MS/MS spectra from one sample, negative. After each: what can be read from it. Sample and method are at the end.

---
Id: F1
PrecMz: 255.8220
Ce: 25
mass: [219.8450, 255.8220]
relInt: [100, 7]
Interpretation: Likely inorganic or metal-containing ion. This scan alone may not settle the call. Observed at 1129 s.

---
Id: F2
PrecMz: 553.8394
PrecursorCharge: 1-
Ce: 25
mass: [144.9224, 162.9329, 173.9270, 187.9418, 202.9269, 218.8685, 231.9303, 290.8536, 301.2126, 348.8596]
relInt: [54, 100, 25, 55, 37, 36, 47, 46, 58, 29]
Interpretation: Likely inorganic or metal-containing ion. Observed at 1129 s.

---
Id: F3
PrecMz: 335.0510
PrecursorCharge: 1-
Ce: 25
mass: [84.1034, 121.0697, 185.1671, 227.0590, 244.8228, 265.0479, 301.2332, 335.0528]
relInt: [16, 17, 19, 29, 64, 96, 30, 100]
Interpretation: Best ion formula, uncertain: C15H9F6O2-. This scan alone may not settle the call. Observed at 1128 s.

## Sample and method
Mass spectrometer: Thermo Q Exactive Plus Orbitrap
Preparation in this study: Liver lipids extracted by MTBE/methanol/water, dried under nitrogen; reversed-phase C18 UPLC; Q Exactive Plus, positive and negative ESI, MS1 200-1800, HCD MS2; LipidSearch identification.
Run type: pooled QC
Method: negative mode, reversed phase C18
Sample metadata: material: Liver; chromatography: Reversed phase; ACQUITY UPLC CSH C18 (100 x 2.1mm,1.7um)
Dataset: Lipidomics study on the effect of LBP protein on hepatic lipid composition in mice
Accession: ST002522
